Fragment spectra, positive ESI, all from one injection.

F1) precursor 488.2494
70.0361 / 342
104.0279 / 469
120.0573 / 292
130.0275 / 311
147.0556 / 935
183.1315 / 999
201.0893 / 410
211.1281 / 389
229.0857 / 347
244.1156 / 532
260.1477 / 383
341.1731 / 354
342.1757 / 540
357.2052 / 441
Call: No confident match or formula. Elutes at 2.3 min.

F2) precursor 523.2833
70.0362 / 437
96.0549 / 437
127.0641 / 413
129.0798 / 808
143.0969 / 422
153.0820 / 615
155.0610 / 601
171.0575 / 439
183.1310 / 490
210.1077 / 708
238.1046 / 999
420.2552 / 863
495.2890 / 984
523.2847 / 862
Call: No annotation. Elutes at 2.4 min.

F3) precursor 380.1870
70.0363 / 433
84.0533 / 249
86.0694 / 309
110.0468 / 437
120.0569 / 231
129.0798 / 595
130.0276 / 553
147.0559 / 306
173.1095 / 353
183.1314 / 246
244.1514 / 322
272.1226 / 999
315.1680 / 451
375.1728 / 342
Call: Unassigned. Elutes at 2.4 min.

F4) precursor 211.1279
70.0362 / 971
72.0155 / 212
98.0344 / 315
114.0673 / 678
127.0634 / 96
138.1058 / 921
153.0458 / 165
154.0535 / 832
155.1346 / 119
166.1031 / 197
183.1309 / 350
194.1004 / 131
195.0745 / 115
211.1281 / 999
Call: Losses from the precursor: NH3 to 194.1004. By mass alone: 98.0344 C3H4N3O+. Elutes at 2.7 min.

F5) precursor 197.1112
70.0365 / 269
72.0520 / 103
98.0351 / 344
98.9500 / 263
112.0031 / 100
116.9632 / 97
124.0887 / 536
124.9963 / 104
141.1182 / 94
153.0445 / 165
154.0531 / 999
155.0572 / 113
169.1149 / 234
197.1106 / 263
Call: Losses from the precursor: CO to 169.1149. Elutes at 3.9 min.

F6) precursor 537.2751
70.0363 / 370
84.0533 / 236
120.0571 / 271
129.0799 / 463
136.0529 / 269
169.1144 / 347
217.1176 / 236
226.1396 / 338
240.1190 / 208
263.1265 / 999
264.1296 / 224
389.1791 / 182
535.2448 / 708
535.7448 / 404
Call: Not annotated. Elutes at 4.1 min.

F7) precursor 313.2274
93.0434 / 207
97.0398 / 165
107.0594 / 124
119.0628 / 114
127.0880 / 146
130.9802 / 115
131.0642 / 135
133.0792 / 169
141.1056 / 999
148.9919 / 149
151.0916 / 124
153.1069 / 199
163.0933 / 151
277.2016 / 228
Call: By mass alone: 97.0398 C4H5N2O+. Elutes at 4.1 min.

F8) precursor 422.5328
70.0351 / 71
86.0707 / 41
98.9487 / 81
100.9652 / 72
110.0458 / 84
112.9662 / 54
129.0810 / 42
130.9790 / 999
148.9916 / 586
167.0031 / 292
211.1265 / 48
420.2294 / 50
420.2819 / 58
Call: Reads as inorganic or metal-containing ion. Confidence 0.80. Elutes at 4.2 min.

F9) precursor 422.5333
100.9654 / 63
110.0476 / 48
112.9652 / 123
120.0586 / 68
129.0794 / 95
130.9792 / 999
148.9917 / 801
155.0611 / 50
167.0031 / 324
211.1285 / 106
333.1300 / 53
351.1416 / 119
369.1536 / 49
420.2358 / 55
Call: Reads as inorganic or metal-containing ion. Confidence 0.80. Elutes at 4.2 min.

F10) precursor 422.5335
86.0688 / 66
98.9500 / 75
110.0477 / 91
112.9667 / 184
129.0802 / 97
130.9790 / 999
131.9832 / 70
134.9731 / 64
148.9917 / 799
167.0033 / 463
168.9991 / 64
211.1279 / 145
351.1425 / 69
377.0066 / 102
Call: Reads as inorganic or metal-containing ion. Confidence 0.80. Elutes at 4.3 min.

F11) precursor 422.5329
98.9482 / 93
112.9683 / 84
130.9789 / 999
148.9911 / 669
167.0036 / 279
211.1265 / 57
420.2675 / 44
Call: Reads as inorganic or metal-containing ion. Confidence 0.80. Elutes at 4.3 min.

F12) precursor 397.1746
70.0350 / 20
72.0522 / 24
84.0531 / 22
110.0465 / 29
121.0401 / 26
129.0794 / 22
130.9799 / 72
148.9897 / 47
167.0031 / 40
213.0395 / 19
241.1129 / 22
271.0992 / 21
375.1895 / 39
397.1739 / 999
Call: Ion formula probably C20H26N2NaO5+. This scan alone may not settle the call. Elutes at 4.6 min.

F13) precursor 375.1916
154.9959 / 45
179.0344 / 107 [C9H7O4+]
195.0665 / 45
211.0626 / 198 [C13H9NO2+•]
302.1228 / 73
319.1267 / 110
343.1641 / 725 [C19H23N2O4+ (loss of CH4O)]
344.1671 / 178
345.1650 / 41
358.1879 / 999 [C20H26N2O4+•]
359.1913 / 254
360.1891 / 58
375.1909 / 943 [C20H27N2O5+ (precursor)]
Call: Ion formula probably C20H27N2O5+. This ion alone may not settle the call. Confidence 0.62. Elutes at 4.6 min.

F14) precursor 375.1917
154.9946 / 55
179.0340 / 106 [C9H7O4+]
195.0669 / 59
211.0622 / 202 [C13H9NO2+•]
287.0986 / 43
302.1228 / 87
319.1263 / 114
343.1641 / 737 [C19H23N2O4+ (loss of CH4O)]
344.1670 / 210
345.1647 / 50
358.1879 / 999 [C20H26N2O4+•]
359.1911 / 257
360.1886 / 64
375.1909 / 894 [C20H27N2O5+ (precursor)]
Call: Ion formula probably C20H27N2O5+. This ion alone may not settle the call. Confidence 0.65. Elutes at 4.6 min.

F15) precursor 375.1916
110.0469 / 135 [C5H6N2O+•]
112.9657 / 101
130.9803 / 179
148.9917 / 234
167.0042 / 82
211.0618 / 119
223.0353 / 93 [C9H7N2O5+]
317.1543 / 67
319.1223 / 109
343.1646 / 565 [C19H23N2O4+ (loss of CH4O)]
344.1670 / 152
358.1886 / 999 [C20H26N2O4+•]
359.1902 / 210
375.1917 / 894 [C20H27N2O5+ (precursor)]
Call: Ion formula probably C20H27N2O5+. This ion alone may not settle the call. Confidence 0.70. Elutes at 4.7 min.

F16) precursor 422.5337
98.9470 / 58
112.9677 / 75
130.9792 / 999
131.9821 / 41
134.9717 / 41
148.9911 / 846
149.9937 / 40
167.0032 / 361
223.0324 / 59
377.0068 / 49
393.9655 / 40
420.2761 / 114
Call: Reads as inorganic or metal-containing ion. Confidence 0.80. Elutes at 4.9 min.

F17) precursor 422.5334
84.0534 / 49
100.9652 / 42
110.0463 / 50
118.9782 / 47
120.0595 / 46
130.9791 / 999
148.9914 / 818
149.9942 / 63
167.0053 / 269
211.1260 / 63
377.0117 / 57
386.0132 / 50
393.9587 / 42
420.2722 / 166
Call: Reads as inorganic or metal-containing ion. Confidence 0.80. Elutes at 4.9 min.

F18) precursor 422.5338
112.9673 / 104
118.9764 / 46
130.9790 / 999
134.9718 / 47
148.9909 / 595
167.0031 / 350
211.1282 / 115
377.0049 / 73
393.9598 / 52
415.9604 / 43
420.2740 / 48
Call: Reads as inorganic or metal-containing ion. Confidence 0.80. Elutes at 4.9 min.

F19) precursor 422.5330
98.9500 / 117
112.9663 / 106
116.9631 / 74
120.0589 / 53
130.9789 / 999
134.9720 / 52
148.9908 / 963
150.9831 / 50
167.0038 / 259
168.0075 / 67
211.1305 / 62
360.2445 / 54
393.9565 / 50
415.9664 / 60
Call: Reads as inorganic or metal-containing ion. Confidence 0.80. Elutes at 5.0 min.

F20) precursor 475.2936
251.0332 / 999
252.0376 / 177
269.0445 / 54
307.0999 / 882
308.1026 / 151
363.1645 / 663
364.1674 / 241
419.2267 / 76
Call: Ion formula probably C26H35N8O+. This ion alone may not settle the call. Elutes at 5.7 min.

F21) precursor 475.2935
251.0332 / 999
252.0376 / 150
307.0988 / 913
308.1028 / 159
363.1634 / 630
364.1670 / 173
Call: Ion formula probably C26H35N8O+. This ion alone may not settle the call. Much of the strong signal is not assigned to this ion. Elutes at 5.7 min.

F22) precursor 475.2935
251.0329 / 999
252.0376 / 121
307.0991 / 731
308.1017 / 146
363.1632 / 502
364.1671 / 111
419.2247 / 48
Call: Ion formula probably C26H35N8O+. This ion alone may not settle the call. Much of the strong signal is not assigned to this ion. Elutes at 5.7 min.

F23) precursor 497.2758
179.0853 / 50 [C14H11+]
212.0436 / 75 [C8H8N2O5+•]
311.2893 / 97
441.2123 / 413 [C23H29N4O5+ (loss of C4H8)]
442.2134 / 156
497.2739 / 999 [C27H37N4O5+ (precursor)]
Call: Ion formula probably C27H37N4O5+. This scan alone may not settle the call. Confidence 0.70. Elutes at 5.8 min.

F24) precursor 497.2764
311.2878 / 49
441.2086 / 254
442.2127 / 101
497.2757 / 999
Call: Ion formula probably C27H37N4O5+. This scan alone may not settle the call. Elutes at 5.8 min.

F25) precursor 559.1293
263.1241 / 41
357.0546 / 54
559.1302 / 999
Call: Ion formula probably C26H25ClN6NaO3S+. This scan alone may not settle the call. Confidence 0.69. Elutes at 6.2 min.
Possible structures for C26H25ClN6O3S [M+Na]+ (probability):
- 0.08 N#CCCN(C1CCCC1)S(=O)(=O)c1ccc(Nc2ncc3c(n2)-c2ccc(Cl)cc2NC(=O)C3)cc1
- 0.03 [C-]#[N+]CCN(C1CCCC1)S(=O)(=O)c1ccc(Nc2ncc3c(n2)-c2ccc(Cl)cc2NC(=O)C3)cc1
- 0.89 other

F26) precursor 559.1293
181.0707 / 47
227.0273 / 65
237.0958 / 72 [C8H14N4NaO3+]
301.2054 / 75
311.2810 / 60
357.0565 / 53
559.1279 / 999 [C26H25ClN6NaO3S+ (precursor)]
Call: Ion formula probably C26H25ClN6NaO3S+. This scan alone may not settle the call. Confidence 0.69. Elutes at 6.2 min.
Possible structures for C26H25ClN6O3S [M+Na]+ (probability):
- 0.08 N#CCCN(C1CCCC1)S(=O)(=O)c1ccc(Nc2ncc3c(n2)-c2ccc(Cl)cc2NC(=O)C3)cc1
- 0.03 [C-]#[N+]CCN(C1CCCC1)S(=O)(=O)c1ccc(Nc2ncc3c(n2)-c2ccc(Cl)cc2NC(=O)C3)cc1
- 0.89 other

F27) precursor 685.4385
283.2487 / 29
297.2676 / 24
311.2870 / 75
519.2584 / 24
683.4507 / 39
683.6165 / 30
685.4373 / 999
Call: Ion formula probably C42H63NaO4P+. This scan alone may not settle the call. Elutes at 6.6 min.

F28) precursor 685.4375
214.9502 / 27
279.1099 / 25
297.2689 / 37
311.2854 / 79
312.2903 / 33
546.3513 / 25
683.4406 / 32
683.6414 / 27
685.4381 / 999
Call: Ion formula probably C42H63NaO4P+. This scan alone may not settle the call. Elutes at 6.7 min.

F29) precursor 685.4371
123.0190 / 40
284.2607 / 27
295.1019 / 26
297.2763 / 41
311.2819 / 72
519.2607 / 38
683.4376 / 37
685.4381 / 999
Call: Ion formula probably C42H63NaO4P+. This scan alone may not settle the call. Elutes at 6.7 min.

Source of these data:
Organism listed for the study: Skin microbe isolates
Instrument: impact HD
Study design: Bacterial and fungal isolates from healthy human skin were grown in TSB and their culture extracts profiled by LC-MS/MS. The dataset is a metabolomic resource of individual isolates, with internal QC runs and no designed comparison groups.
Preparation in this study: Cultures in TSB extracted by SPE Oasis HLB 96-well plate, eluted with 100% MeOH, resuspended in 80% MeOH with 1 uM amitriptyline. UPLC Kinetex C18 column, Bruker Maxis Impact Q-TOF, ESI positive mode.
This injection: material: culture extract of skin isolate; medium: TSB; extract: SPE HLB, 100% MeOH elution; setting: human skin isolate
Data set: Human Skin Microbiome Isolates
